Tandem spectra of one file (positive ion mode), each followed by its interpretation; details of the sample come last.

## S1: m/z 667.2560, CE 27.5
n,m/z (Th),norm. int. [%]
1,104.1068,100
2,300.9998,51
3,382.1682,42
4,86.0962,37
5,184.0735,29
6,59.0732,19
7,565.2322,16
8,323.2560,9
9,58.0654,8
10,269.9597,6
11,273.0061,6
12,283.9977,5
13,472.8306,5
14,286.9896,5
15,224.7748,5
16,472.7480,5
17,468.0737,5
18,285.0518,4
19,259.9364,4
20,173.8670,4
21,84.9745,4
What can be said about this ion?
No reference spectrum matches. No confident formula. Fragments with one fitting formula: 104.1068 C5H14NO+, 86.0962 C5H12N+, 58.0654 C3H8N+. Commonly read as 104.1068 (choline), though other structures fit. RT 306 s.

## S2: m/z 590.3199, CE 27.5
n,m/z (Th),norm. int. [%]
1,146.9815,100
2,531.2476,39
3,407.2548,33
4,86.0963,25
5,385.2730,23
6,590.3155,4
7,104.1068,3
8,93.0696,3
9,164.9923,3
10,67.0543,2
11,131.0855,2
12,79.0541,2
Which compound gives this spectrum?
Tentatively the lipid LPC 22:6 (C30H50NO7P, [M+Na]+). RT 306 s.
Fragment ions: 86.0963 = C5H12N+ | 146.9815 = C2H5NaO4P+ | 385.2730 = C25H37O3+ | 531.2476 = C27H41NaO7P+ (C3H9N lost) | 590.3155 = C30H50NNaO7P+ precursor

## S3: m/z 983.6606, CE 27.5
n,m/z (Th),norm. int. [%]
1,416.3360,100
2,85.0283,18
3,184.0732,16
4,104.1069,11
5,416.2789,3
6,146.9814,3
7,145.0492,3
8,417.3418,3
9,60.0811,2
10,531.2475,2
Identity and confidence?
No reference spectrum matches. No confident formula. Fragments with one fitting formula: 104.1069 C5H14NO+, 85.0283 C4H5O2+. Commonly read as 85.0283 (the acylcarnitine marker), though other structures fit. RT 303 s.

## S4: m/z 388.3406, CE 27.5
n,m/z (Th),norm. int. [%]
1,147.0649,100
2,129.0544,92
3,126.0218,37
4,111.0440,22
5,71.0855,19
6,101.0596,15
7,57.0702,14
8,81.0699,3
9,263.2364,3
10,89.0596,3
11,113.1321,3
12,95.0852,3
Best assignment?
[M+NH4]+ of C22H42O4; best candidate, uncertain: Di(2-ethylhexyl) adipate, CCCCC(CC)COC(=O)CCCCC(=O)OCC(CC)CCCC. Likely class: Fatty Acyls. RT 304 s.
Chance of each structure for C22H42O4 [M+NH4]+: 0.57 Di(2-ethylhexyl) adipate, CCCCC(CC)COC(=O)CCCCC(=O)OCC(CC)CCCC | 0.43 other
Fragment ions: 57.0702 = C4H9+ | 71.0855 = C5H11+ | 101.0596 = C5H9O2+ | 111.0440 = C6H7O2+ | 129.0544 = C6H9O3+ | 147.0649 = C6H11O4+

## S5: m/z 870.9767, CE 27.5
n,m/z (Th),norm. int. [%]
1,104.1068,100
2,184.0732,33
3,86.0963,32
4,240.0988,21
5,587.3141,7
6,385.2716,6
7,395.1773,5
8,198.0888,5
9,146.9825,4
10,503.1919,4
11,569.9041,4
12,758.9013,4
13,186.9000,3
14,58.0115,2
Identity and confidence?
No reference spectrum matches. No confident formula. Fragments with one fitting formula: 104.1068 C5H14NO+, 86.0963 C5H12N+. Commonly read as 104.1068 (choline), though other structures fit. RT 302 s.

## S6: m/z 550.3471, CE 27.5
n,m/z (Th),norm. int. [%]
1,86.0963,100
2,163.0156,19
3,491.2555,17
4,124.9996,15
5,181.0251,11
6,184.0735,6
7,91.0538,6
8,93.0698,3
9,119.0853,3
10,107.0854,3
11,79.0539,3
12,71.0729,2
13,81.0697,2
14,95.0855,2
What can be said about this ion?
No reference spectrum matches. Candidate ion formulas, none certain: C27H53NO8P+ 0.11. Fragments with one fitting formula: 91.0538 C7H7+, 86.0963 C5H12N+. RT 302 s.

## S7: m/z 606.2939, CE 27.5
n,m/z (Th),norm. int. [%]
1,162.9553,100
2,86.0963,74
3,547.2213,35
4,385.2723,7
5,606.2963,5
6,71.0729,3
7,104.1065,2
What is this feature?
Probably LPC 22:6, C30H50NO7P, as [M+K]+. Another ion of the same compound would help confirm this. RT 307 s.
Fragment ions: 86.0963 = C5H12N+ | 162.9553 = C2H5KO4P+ | 547.2213 = C27H41KO7P+ (C3H9N lost) | 606.2963 = C30H50KNO7P+ precursor

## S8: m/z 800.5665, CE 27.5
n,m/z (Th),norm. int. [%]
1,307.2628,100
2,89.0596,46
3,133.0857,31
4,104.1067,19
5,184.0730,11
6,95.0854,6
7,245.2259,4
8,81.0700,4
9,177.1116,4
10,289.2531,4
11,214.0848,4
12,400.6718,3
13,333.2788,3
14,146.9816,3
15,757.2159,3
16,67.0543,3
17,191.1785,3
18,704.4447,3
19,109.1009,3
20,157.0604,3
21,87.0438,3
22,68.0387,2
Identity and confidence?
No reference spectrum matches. No confident formula. Fragments with one fitting formula: 133.0857 C6H13O3+, 104.1067 C5H14NO+, 95.0854 C7H11+, 89.0596 C4H9O2+. Commonly read as 133.0857 (polyethylene glycol unit), 104.1067 (choline), 89.0596 (polyethylene glycol unit), though other structures fit. RT 303 s.

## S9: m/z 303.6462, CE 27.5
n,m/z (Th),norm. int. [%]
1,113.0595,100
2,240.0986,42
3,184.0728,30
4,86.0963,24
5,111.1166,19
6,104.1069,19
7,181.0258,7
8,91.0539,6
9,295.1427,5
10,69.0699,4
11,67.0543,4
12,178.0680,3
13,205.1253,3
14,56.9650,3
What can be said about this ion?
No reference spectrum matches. No confident formula. Fragments with one fitting formula: 91.0539 C7H7+, 86.0963 C5H12N+. RT 302 s.

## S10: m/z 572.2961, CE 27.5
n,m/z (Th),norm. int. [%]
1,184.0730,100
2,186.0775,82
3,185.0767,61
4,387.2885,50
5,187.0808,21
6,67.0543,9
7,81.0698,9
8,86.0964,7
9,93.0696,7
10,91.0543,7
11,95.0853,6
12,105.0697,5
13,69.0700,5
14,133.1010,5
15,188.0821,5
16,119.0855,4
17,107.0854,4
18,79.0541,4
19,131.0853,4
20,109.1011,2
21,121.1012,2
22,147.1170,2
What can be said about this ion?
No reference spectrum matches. No confident formula. Fragments with one fitting formula: 95.0853 C7H11+, 93.0696 C7H9+, 91.0543 C7H7+, 86.0964 C5H12N+, 81.0698 C6H9+, 67.0543 C5H7+. RT 305 s.

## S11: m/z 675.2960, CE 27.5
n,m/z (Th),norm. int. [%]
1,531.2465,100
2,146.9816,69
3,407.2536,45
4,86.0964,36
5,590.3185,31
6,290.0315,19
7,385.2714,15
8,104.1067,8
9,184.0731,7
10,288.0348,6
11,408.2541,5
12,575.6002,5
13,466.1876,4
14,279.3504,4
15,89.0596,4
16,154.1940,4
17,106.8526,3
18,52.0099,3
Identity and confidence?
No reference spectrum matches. No confident formula. Fragments with one fitting formula: 104.1067 C5H14NO+, 86.0964 C5H12N+. RT 305 s.

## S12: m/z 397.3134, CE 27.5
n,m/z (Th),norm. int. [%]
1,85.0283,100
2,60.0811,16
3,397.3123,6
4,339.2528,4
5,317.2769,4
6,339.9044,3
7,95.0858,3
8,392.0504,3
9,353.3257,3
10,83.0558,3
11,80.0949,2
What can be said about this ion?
Ion formula C23H42NO4+; adduct and structure open. Likely class: Fatty Acyls. The selected precursor is its M+1 isotope peak. RT 303 s.

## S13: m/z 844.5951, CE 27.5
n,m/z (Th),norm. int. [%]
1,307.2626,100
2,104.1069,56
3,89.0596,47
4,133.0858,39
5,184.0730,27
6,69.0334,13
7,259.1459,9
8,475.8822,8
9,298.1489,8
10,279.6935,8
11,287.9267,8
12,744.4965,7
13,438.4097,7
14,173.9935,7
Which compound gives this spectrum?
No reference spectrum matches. No confident formula. Fragments with one fitting formula: 133.0858 C6H13O3+, 104.1069 C5H14NO+, 89.0596 C4H9O2+, 69.0334 C4H5O+. Commonly read as 133.0858 (polyethylene glycol unit), 104.1069 (choline), 89.0596 (polyethylene glycol unit), though other structures fit. RT 304 s.

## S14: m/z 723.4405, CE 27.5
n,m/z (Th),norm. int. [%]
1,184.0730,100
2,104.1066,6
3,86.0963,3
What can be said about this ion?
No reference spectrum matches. Candidate ion formulas, none certain: C38H63N2O11+ 0.10. Fragments with one fitting formula: 104.1066 C5H14NO+. RT 303 s.

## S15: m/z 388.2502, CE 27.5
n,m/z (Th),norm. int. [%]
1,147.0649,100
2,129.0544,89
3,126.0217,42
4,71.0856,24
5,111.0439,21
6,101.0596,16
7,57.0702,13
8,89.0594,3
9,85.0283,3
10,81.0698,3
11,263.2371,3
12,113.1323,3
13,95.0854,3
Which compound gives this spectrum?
Probably not a sample metabolite as such: magnesium adduct ion, MgC18H38NO6+. The spectrum may be mixed. RT 306 s.

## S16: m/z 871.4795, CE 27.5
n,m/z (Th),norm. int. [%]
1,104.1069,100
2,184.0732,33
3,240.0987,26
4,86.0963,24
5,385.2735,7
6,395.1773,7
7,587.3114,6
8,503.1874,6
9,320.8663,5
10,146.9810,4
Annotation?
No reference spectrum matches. No confident formula. Fragments with one fitting formula: 104.1069 C5H14NO+, 86.0963 C5H12N+. Commonly read as 104.1069 (choline), though other structures fit. RT 303 s.

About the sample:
Mass spectrometer: Thermo Q Exactive Orbitrap
Run details: run type: pooled QC; method: positive mode; treatment: Control Diet; material: Heart; sample source: Heart; genotype: WT
Data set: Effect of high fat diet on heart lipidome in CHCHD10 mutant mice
